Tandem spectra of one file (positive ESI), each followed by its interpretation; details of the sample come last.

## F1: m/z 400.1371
    71.0859 ... 22
    138.9999 ... 28
    153.0155 ... 45 C5H6NaO4+
    156.0117 ... 22
    185.0422 ... 437 C6H10NaO5+
    186.0455 ... 24
    188.1067 ... 73 C12H14NO+
    204.1026 ... 22
    216.1022 ... 1000 C13H14NO2+
    217.1055 ... 130
    226.0839 ... 50 C12H13NNaO2+
    238.0838 ... 120 C13H13NNaO2+
    239.0917 ... 225 C12H15O5+
    240.0977 ... 75
    400.1371 ... 261 C19H23NNaO7+ precursor
Assignment: Ion C19H23NNaO7+, likely [M+Na]+ of C19H23NO7; structure open. It comes off at 2.7 min.

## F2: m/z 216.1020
    57.0340 ... 7
    80.9481 ... 36
    81.0700 ... 8
    84.9597 ... 13
    92.9498 ... 7
    95.0858 ... 23 C7H11+
    107.0860 ... 7
    111.0441 ... 33 C6H7O2+
    123.0805 ... 24 C8H11O+ (C5H3NO lost)
    129.0544 ... 11
    129.0695 ... 7
    155.0701 ... 57
    160.1116 ... 9 C11H14N+ (C2O2 lost)
    172.1118 ... 12 C12H14N+ (CO2 lost)
    173.0809 ... 49
    188.1071 ... 230 C12H14NO+ (CO lost)
    189.1107 ... 33
    216.1023 ... 1000 C13H14NO2+ precursor
Assignment: Ion formula probably C13H14NO2+. It comes off at 2.7 min.

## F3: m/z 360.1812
    105.0337 ... 310 C7H5O+
    130.8630 ... 23
    145.9575 ... 28
    149.0599 ... 135 C9H9O2+
    163.0756 ... 1000 C10H11O2+
    164.0791 ... 138
    206.9285 ... 46
    213.2008 ... 34
    284.0898 ... 42
    286.0712 ... 109
    300.0862 ... 130
    302.0996 ... 40
    314.1022 ... 172
    332.1114 ... 32
Assignment: Ion C20H26NO5+, likely [M+NH4]+ of C20H22O5; structure open. Class: Benzene and substituted derivatives. A better scan would help confirm this. It comes off at 2.7 min.
Structure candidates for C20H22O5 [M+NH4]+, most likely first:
- Di(propylene glycol) dibenzoate, CC(COCC(C)OC(=O)c1ccccc1)OC(=O)c1ccccc1, p=27%
- 2-(2-benzoyloxypropoxy)propyl benzoate, CC(COC(=O)c1ccccc1)OCC(C)OC(=O)c1ccccc1, p=11%
- 3-(3-benzoyloxypropoxy)propyl benzoate, O=C(OCCCOCCCOC(=O)c1ccccc1)c1ccccc1, p=7%
- 2-(1-benzoyloxypropan-2-yloxy)propyl benzoate, CC(COC(=O)c1ccccc1)OC(C)COC(=O)c1ccccc1, p=6%
- not listed, p=49%

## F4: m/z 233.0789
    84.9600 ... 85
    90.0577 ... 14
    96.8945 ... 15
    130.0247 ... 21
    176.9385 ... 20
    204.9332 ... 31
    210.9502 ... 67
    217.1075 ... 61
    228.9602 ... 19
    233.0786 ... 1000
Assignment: Likely inorganic or metal-containing ion. A better scan would help confirm this. It comes off at 2.7 min.

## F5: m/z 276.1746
    58.0657 ... 708 C3H8N+
    84.0810 ... 399 C5H10N+
    84.9599 ... 24
    88.9835 ... 24
    153.8582 ... 25
    168.9915 ... 30
    210.9501 ... 59
    212.9469 ... 42
    235.1689 ... 196
    276.1747 ... 1000 C20H22N+ precursor
Assignment: Ion formula probably C20H22N+. A better scan would help confirm this. It comes off at 2.7 min.
Structure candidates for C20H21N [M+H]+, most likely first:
- cyclobenzaprine, CN(C)CCC=C1c2ccccc2C=Cc2ccccc21, p=20%
- not listed, p=80%

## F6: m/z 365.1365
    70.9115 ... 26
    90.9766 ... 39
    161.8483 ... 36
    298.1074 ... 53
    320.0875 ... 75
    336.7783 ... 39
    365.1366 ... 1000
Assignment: Ion formula probably C20H22NaO5+. A better scan would help confirm this. It comes off at 2.7 min.

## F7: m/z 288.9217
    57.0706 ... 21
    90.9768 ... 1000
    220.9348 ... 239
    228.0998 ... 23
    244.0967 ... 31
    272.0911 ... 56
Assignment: Likely inorganic or metal-containing ion. It comes off at 2.7 min.

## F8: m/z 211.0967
    56.9654 ... 30
    80.9480 ... 54
    84.9598 ... 33
    88.9527 ... 105
    105.0336 ... 585 C7H5O+
    106.0368 ... 44
    129.9794 ... 38
    135.1168 ... 27
    147.9897 ... 45
    149.0599 ... 1000 C9H9O2+ (C2H6O2 lost)
    150.0633 ... 123
    152.0067 ... 45
    168.0769 ... 100
Assignment: [M+H]+ of C11H14O4; best candidate, uncertain: 2-(2-Hydroxyethoxy)ethyl benzoate, O=C(OCCOCCO)c1ccccc1. Class: Benzene and substituted derivatives. A better scan would help confirm this. It comes off at 2.8 min.
Structure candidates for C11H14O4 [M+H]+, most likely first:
- 2-(2-Hydroxyethoxy)ethyl benzoate, O=C(OCCOCCO)c1ccccc1, p=69%
- not listed, p=31%

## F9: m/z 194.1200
    58.0656 ... 176 C3H8N+
    59.0496 ... 24 C3H7O+
    87.0443 ... 25 C4H7O2+
    89.0599 ... 424
    107.0492 ... 30 C7H7O+ (C4H9NO lost)
    107.0856 ... 48 C8H11+ (C3H5NO2 lost)
    121.0647 ... 24 C8H9O+ (C3H7NO lost)
    121.1013 ... 29 C9H13+ (C2H3NO2 lost)
    133.0861 ... 108
    135.0441 ... 453 C8H7O2+ (C3H9N lost)
    135.0806 ... 26 C9H11O+ (C2H5NO lost)
    136.0477 ... 29
    137.0960 ... 51 C9H13O+ (C2H3NO lost)
    149.0597 ... 59 C9H9O2+ (C2H7N lost)
    149.0959 ... 26 C10H13O+ (CH3NO lost)
    170.9726 ... 24
    177.0914 ... 66 C11H13O2+ (NH3 lost)
    194.1176 ... 1000 C11H16NO2+ precursor
Assignment: Ion C11H16NO2+, likely [M+H]+ of C11H15NO2; structure open. It comes off at 2.8 min.

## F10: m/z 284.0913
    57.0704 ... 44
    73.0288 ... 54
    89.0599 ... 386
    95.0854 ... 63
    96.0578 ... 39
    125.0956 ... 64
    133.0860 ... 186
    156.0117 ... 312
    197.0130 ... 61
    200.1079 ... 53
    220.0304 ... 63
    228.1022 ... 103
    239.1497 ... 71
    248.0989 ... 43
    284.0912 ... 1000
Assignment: Ion formula probably C16H14NO4+. Another ion of the same compound would help confirm this. It comes off at 2.8 min.

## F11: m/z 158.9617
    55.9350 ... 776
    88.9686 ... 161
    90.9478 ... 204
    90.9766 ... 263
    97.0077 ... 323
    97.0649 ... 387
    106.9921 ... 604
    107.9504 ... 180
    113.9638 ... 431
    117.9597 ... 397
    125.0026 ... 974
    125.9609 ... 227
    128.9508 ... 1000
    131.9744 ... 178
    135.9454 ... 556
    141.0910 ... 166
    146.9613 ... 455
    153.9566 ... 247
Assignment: Likely inorganic or metal-containing ion. It comes off at 2.8 min.

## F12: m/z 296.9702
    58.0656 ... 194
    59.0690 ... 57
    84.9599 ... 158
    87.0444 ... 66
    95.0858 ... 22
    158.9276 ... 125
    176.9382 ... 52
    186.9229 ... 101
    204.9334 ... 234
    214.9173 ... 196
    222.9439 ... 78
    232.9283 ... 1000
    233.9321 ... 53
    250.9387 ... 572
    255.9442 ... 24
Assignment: Likely inorganic or metal-containing ion. It comes off at 2.8 min.

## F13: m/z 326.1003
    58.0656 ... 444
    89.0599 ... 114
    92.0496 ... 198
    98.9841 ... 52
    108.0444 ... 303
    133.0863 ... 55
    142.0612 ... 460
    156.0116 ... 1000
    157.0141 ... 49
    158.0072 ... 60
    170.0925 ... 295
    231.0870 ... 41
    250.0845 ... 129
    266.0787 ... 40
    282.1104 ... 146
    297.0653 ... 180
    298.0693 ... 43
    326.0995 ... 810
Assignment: Ion formula C16H17NNaO5+; adduct and structure open. Another ion of the same compound would help confirm this. It comes off at 2.8 min.

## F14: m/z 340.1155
    80.9479 ... 110
    86.0602 ... 31 C4H8NO+
    101.0598 ... 38 C5H9O2+
    224.1050 ... 28 C13H15NNaO+
    234.1134 ... 58 C13H16NO3+
    266.1389 ... 129
    294.1342 ... 171
    296.1255 ... 637 C16H19NNaO3+ (CO2 lost)
    297.1288 ... 37
    314.1350 ... 38
    340.1156 ... 1000 C17H19NNaO5+ precursor
Assignment: Ion formula probably C17H19NNaO5+. It comes off at 2.8 min.

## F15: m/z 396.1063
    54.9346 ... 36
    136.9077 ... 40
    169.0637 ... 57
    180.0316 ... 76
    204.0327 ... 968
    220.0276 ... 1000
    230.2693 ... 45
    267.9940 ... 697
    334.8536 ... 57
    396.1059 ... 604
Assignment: Ion formula probably C19H19NNaO7+. Another ion of the same compound would help confirm this. Much of the strong signal is not assigned to this ion. It comes off at 2.8 min.

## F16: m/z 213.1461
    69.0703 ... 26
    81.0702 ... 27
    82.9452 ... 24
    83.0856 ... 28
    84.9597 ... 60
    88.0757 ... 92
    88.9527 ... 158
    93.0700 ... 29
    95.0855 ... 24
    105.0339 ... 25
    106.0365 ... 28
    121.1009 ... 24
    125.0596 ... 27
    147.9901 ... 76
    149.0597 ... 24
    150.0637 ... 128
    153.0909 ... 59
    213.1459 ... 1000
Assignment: Ion formula C10H22NaO3+; adduct and structure open. Another ion of the same compound would help confirm this. It comes off at 2.9 min.

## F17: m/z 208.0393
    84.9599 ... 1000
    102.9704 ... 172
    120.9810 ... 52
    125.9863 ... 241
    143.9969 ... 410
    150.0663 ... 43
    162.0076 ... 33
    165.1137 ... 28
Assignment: Likely calcium adduct ion: CaC7H10N3O2+. It comes off at 2.9 min.

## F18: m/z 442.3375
    57.0340 ... 65 C3H5O+
    59.0496 ... 1000 C3H7O+
    60.0530 ... 43
    115.0753 ... 27
    117.0910 ... 374 C6H13O2+
    175.1331 ... 146 C9H19O3+
    228.1023 ... 38
    233.1758 ... 44 C12H25O4+
    251.1848 ... 23
    425.3116 ... 40 C21H45O8+ (NH3 lost)
Assignment: [M+NH4]+ of C21H44O8, probably PPG (7), CC(O)COC(C)COC(C)COC(C)COC(C)COC(C)COC(C)CO. Class: Organooxygen compounds. It comes off at 2.9 min.
Structure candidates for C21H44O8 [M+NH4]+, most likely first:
- PPG (7), CC(O)COC(C)COC(C)COC(C)COC(C)COC(C)COC(C)CO, p=86%
- CC(O)COCC(C)OCC(C)OCC(C)OCC(C)OCC(C)OCC(C)O, p=3%
- not listed, p=11%

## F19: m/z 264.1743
    70.0655 ... 127 C4H8N+
    91.0544 ... 720 C7H7+ benzyl/tropylium
    92.0576 ... 59
    105.0700 ... 589 C8H9+
    106.0731 ... 33
    117.0700 ... 548 C9H9+
    118.0734 ... 27
    155.0859 ... 187 C12H11+
    156.0893 ... 21
    178.0781 ... 57
    191.0856 ... 243 C15H11+ (C4H11N lost)
    192.0889 ... 25
    204.0933 ... 18
    205.1009 ... 77 C16H13+ (C3H9N lost)
    218.1097 ... 97 C17H14+•
    233.1328 ... 820 C18H17+ (CH5N lost)
    234.1357 ... 197
    264.1747 ... 1000 C19H22N+ precursor
Assignment: [M+H]+ of C19H21N, probably Nortriptyline, CNCCC=C1c2ccccc2CCc2ccccc21. Class: Dibenzocycloheptenes. It comes off at 2.9 min.
Structure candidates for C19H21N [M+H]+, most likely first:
- Nortriptyline, CNCCC=C1c2ccccc2CCc2ccccc21, p=74%
- not listed, p=26%

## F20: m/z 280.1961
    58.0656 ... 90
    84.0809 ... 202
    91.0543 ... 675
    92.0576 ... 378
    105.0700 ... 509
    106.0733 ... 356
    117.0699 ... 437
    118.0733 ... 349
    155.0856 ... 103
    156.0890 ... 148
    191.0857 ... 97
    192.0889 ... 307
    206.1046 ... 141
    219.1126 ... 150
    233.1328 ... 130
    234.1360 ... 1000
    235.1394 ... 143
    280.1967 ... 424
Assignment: Small ions: 58.0656 C3H8N+. It comes off at 2.9 min.

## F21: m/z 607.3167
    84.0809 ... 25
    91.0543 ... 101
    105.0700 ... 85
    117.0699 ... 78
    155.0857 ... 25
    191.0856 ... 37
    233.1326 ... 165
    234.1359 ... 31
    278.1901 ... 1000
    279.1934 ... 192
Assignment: Small ions: 117.0699 C9H9+, 105.0700 C8H9+, 91.0543 C7H7+. It comes off at 2.9 min.

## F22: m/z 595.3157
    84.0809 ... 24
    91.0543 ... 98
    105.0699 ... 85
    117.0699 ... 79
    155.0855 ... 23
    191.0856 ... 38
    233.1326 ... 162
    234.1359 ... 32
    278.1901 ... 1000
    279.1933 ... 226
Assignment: Small ions: 117.0699 C9H9+, 105.0699 C8H9+, 91.0543 C7H7+. It comes off at 2.9 min.

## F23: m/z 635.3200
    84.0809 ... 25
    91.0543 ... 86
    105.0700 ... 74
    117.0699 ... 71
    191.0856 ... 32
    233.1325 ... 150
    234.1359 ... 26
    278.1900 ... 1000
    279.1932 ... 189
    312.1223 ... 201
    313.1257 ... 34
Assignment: Small ions: 117.0699 C9H9+, 105.0700 C8H9+, 91.0543 C7H7+. It comes off at 2.9 min.

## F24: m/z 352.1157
    76.0759 ... 6
    90.9768 ... 7
    306.0724 ... 7
    312.1222 ... 8
    324.0836 ... 11 C16H15NNaO5+ (C2H4 lost)
    334.1049 ... 176 C18H17NNaO4+ (H2O lost)
    335.1080 ... 41
    352.1160 ... 1000 C18H19NNaO5+ precursor
Assignment: Ion C18H19NNaO5+, likely [M+Na]+ of C18H19NO5; structure open. It comes off at 3.0 min.

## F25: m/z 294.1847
    58.0656 ... 102 C3H8N+ dimethyliminium
    91.0543 ... 628 C7H7+ benzyl/tropylium
    92.0577 ... 44
    105.0700 ... 427 C8H9+
    106.0733 ... 31
    117.0699 ... 450 C9H9+
    118.0733 ... 41
    129.0700 ... 27
    155.0856 ... 117 C12H11+
    178.0780 ... 40
    179.0854 ... 45 C14H11+
    191.0856 ... 187 C15H11+
    192.0894 ... 37
    205.1012 ... 74 C16H13+ (C4H11NO lost)
    218.1092 ... 71
    233.1327 ... 1000 C18H17+ (C2H7NO lost)
    234.1360 ... 213
    294.1848 ... 344 C20H24NO+ precursor
Assignment: [M+H]+ of C20H23NO, probably Amitriptylinoxide, C[N+](C)([O-])CCC=C1c2ccccc2CCc2ccccc21. It comes off at 3.0 min.
Structure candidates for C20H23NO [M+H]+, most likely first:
- Amitriptylinoxide, C[N+](C)([O-])CCC=C1c2ccccc2CCc2ccccc21, p=83%
- not listed, p=17%

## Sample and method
Species: Homo sapiens
MS platform: Q Exactive
This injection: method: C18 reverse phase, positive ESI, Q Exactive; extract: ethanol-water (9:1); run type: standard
Tags: SEED, untargeted metabolomics, fecal
